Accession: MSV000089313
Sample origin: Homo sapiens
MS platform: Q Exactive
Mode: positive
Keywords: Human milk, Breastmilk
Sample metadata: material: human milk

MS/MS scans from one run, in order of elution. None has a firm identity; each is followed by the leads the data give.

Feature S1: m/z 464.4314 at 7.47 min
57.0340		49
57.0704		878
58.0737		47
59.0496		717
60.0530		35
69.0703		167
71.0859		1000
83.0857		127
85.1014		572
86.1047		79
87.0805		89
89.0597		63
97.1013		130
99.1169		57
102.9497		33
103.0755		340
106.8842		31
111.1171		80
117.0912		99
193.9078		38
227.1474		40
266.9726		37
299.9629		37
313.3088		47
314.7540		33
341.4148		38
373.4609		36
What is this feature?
Assigned ions: 71.0859 C5H11+, 59.0496 C3H7O+, 57.0704 C4H9+. Ion C26H58NO5+, likely [M+NH4]+ of C26H54O5; structure open. Likely class: Organooxygen compounds. Estimated probability 0.80.
Chance of each structure for C26H54O5 [M+NH4]+: 15% CCCCCCCCCCCCCCOCC(C)OCC(C)OCC(C)OCC(C)O (in silico); 85% not listed

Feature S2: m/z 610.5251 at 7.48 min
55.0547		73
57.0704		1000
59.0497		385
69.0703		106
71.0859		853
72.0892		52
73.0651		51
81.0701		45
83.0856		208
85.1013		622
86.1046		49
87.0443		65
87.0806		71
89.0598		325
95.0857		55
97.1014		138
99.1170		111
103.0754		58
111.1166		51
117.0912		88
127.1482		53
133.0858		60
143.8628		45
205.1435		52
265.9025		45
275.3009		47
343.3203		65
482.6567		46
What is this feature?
Fragment formulas: 97.1014 C7H13+, 85.1013 C6H13+, 83.0856 C6H11+, 71.0859 C5H11+, 59.0497 C3H7O+, 57.0704 C4H9+. Tentatively CCCCCCCCCCCCCCOCC(C)OCC(C)OCC(C)OCC(C)OCC(C)OCCOCCO or a related isomer (C33H68O8, [M+NH4]+). Likely class: Organooxygen compounds. Estimated probability 0.52.
Chance of each structure for C33H68O8 [M+NH4]+: 20% CCCCCCCCCCCCCCCOCC(C)OCC(C)OCC(C)OCC(C)OCCOCCOCCO; 11% CCCCCCCCCCCCCCOCC(C)OCC(C)OCC(C)OCC(C)OCC(C)OCCOCCO; 69% not listed

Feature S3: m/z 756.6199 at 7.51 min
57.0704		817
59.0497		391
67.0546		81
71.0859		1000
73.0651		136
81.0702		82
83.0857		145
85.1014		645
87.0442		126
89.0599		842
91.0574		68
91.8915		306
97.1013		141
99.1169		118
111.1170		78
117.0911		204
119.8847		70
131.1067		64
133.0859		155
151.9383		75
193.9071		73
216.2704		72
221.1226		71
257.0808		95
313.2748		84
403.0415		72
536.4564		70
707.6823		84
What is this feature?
Peaks explained: 85.1014 C6H13+, 71.0859 C5H11+, 59.0497 C3H7O+, 57.0704 C4H9+. Tentatively CCCCCCCCCCCCCCCOCC(C)OCC(C)OCC(C)OCC(C)OCC(C)OCCOCCOCCOCCOCCO or a related isomer (C40H82O11, [M+NH4]+). Likely class: Organooxygen compounds. Estimated probability 0.52.

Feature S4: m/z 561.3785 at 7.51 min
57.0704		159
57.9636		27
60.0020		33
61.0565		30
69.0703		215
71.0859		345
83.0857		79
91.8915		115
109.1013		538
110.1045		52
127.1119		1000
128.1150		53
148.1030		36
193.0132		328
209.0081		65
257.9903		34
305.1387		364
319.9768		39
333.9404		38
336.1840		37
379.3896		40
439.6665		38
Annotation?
Fragments: 127.1119 C8H15O+, 109.1013 C8H13+. Ion C33H53O7+, likely [M+H]+ of C33H52O7; structure open. Estimated probability 0.81.

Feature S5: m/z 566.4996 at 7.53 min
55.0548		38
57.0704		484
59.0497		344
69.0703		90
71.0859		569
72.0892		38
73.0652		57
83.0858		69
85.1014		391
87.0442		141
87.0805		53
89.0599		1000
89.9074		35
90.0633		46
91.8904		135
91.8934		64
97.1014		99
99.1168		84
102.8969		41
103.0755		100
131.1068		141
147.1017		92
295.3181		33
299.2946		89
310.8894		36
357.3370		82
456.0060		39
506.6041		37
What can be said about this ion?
Main product ions: 85.1014 C6H13+, 71.0859 C5H11+, 57.0704 C4H9+. Ion formula probably C31H68NO7+. Estimated probability 0.58.

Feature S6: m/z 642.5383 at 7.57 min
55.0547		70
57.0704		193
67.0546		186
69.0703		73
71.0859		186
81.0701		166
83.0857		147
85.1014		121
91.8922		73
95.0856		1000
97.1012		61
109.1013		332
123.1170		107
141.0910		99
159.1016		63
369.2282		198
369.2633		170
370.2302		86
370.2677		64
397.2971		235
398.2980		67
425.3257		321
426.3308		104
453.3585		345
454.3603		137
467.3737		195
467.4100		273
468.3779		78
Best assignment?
Small ions: 109.1013 C8H13+, 95.0856 C7H11+, 85.1014 C6H13+, 83.0857 C6H11+, 81.0701 C6H9+, 71.0859 C5H11+, 67.0546 C5H7+, 57.0704 C4H9+.

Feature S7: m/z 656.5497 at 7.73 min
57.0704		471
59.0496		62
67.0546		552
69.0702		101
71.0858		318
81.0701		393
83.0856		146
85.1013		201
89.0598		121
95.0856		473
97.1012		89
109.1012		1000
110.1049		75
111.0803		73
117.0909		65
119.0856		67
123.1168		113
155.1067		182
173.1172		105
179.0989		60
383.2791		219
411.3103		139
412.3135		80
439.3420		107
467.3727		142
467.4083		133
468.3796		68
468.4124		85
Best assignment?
Small ions: 155.1067 C9H15O2+, 109.1012 C8H13+, 95.0856 C7H11+, 85.1013 C6H13+, 81.0701 C6H9+, 71.0858 C5H11+, 67.0546 C5H7+, 57.0704 C4H9+.

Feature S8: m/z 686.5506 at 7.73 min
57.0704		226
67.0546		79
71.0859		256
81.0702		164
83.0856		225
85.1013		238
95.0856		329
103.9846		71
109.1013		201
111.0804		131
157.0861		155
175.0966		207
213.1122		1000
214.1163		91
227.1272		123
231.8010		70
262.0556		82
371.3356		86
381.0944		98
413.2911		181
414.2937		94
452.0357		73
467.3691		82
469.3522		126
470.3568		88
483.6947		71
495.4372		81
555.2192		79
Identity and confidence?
Small ions: 157.0861 C8H13O3+, 109.1013 C8H13+, 95.0856 C7H11+, 85.1013 C6H13+, 83.0856 C6H11+, 81.0702 C6H9+, 71.0859 C5H11+, 57.0704 C4H9+.

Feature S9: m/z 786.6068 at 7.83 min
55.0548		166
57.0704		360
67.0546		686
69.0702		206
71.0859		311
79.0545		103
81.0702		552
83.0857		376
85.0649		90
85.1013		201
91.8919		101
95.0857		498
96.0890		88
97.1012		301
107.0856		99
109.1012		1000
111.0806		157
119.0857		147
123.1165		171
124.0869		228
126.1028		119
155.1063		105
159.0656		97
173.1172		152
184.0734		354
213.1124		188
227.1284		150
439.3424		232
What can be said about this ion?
Small ions: 124.0869 C6H10N3+, 109.1012 C8H13+, 97.1012 C7H13+, 95.0857 C7H11+, 83.0857 C6H11+, 81.0702 C6H9+, 71.0859 C5H11+, 67.0546 C5H7+.

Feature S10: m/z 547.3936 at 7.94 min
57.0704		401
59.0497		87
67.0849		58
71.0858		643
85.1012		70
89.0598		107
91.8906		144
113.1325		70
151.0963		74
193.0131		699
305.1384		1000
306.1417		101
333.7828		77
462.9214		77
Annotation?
Small ions: 151.0963 C6H15O4+, 113.1325 C8H17+, 89.0598 C4H9O2+, 85.1012 C6H13+, 71.0858 C5H11+, 57.0704 C4H9+.

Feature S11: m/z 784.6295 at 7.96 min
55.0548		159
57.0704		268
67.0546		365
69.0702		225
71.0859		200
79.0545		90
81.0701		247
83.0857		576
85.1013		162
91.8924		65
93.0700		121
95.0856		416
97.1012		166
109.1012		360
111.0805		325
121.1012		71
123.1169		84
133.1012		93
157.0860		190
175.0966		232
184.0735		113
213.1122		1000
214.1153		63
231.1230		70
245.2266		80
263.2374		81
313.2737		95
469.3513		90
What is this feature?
Small ions: 111.0805 C7H11O+, 109.1012 C8H13+, 95.0856 C7H11+, 83.0857 C6H11+, 81.0701 C6H9+, 69.0702 C5H9+, 67.0546 C5H7+, 57.0704 C4H9+.

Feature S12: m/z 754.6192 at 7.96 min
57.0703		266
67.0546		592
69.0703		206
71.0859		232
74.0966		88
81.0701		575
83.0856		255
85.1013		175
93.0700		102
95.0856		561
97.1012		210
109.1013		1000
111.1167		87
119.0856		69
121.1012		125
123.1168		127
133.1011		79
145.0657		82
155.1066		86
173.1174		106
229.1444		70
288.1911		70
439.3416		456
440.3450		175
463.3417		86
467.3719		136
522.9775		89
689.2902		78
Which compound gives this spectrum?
Fragments: 439.3416 C26H47O5+, 109.1013 C8H13+, 95.0856 C7H11+, 81.0701 C6H9+, 67.0546 C5H7+, 57.0703 C4H9+. Ion formula probably C44H84NO8+.

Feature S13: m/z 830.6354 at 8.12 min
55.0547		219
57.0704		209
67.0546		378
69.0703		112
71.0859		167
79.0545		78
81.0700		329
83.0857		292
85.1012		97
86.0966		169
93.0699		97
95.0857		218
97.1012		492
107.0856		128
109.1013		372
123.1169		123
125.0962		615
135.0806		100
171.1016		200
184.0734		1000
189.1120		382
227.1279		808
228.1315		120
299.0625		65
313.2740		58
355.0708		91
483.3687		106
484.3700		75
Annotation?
Small ions: 125.0962 C8H13O+, 109.1013 C8H13+, 97.1012 C7H13+, 95.0857 C7H11+, 83.0857 C6H11+, 81.0700 C6H9+, 67.0546 C5H7+, 55.0547 C4H7+.

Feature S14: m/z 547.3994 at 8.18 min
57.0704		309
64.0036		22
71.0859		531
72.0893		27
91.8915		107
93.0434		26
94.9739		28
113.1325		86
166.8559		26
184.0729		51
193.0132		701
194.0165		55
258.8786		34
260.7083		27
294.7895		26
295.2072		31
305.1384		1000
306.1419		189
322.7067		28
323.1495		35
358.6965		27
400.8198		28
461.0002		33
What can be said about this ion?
Main product ions: 305.1384 C17H21O5+, 193.0132 C9H5O5+, 71.0859 C5H11+, 57.0704 C4H9+. Ion C33H55O6+, likely [M+H]+ of C33H54O6; structure open. Likely class: Benzene and substituted derivatives. Estimated probability 0.98.
Chance of each structure for C33H54O6 [M+H]+: 30% Tris(2-ethylhexyl)trimellitate, CCCCC(CC)COC(=O)c1ccc(C(=O)OCC(CC)CCCC)c(C(=O)OCC(CC)CCCC)c1; 12% tris(6-methylheptyl) benzene-1,2,4-tricarboxylate, CC(C)CCCCCOC(=O)c1ccc(C(=O)OCCCCCC(C)C)c(C(=O)OCCCCCC(C)C)c1; 11% trioctyl benzene-1,2,4-tricarboxylate, CCCCCCCCOC(=O)c1ccc(C(=O)OCCCCCCCC)c(C(=O)OCCCCCCCC)c1; 4% tris(2-ethylhexyl) benzene-1,2,3-tricarboxylate, CCCCC(CC)COC(=O)c1cccc(C(=O)OCC(CC)CCCC)c1C(=O)OCC(CC)CCCC; 4% tris(6-methylheptyl) benzene-1,2,3-tricarboxylate, CC(C)CCCCCOC(=O)c1cccc(C(=O)OCCCCCC(C)C)c1C(=O)OCCCCCC(C)C; 39% not listed

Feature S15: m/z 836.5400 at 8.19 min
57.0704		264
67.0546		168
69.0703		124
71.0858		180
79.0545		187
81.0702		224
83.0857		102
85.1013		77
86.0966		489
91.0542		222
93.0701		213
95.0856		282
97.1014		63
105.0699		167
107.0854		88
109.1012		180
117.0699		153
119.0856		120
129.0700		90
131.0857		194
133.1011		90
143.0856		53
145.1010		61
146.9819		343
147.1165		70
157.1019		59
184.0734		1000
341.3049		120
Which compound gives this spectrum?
Peaks explained: 184.0734 C5H15NO4P+, 95.0856 C7H11+, 91.0542 C7H7+, 86.0966 C5H12N+, 81.0702 C6H9+, 57.0704 C4H9+. Ion formula probably C46H79NO10P+. Likely class: Glycerophospholipids. Estimated probability 0.69.

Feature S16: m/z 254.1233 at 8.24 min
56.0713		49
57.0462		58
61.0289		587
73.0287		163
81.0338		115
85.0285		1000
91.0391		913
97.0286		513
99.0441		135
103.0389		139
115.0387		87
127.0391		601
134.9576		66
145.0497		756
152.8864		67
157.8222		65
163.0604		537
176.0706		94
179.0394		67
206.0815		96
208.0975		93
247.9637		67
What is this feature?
Losses from the precursor: C3H9NO2 to 163.0604. Fragments: 163.0604 C6H11O5+, 145.0497 C6H9O4+, 127.0391 C6H7O3+, 91.0391 C3H7O3+, 85.0285 C4H5O2+, 61.0289 C2H5O2+. Ion C9H20NO7+, likely [M+NH4]+ of C9H16O7; structure open. Estimated probability 0.86.
Chance of each structure for C9H16O7 [M+NH4]+: 20% 2-(hydroxymethyl)-6-(oxiran-2-ylmethoxy)oxane-3,4,5-triol, OCC1OC(OCC2CO2)C(O)C(O)C1O; 6% OCC1OC(OC2CC2O)C(O)C(O)C1O; 4% CC(=O)COC1OC(CO)C(O)C(O)C1O; 70% not listed

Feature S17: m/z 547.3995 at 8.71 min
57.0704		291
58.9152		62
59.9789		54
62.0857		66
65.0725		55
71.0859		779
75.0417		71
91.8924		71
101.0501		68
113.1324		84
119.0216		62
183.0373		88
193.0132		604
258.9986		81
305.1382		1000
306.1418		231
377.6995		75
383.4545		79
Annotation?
Ranked ion formulas (unconfirmed): C33H55O6+ (49% of fragment height). If right, neutral C33H54O6, [M+H]+. If C33H55O6+: fragment formulas: 305.1382 C17H21O5+, 193.0132 C9H5O5+, 113.1324 C8H17+, 71.0859 C5H11+, 57.0704 C4H9+. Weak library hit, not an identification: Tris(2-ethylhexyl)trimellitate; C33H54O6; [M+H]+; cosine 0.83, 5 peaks.

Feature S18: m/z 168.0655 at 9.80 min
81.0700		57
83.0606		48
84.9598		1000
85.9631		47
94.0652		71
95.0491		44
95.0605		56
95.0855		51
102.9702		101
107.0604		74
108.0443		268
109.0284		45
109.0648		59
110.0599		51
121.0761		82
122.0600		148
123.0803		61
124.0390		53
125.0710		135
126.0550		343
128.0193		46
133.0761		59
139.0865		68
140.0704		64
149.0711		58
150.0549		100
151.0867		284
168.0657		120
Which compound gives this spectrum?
Losses from the precursor: C2H2O to 126.0550, CH2O2 to 122.0600, C2H4O2 to 108.0443. Fragments: 126.0550 C6H8NO2+, 108.0443 C6H6NO+. Ion formula probably C8H10NO3+. Much of the strong signal is not assigned to this ion.
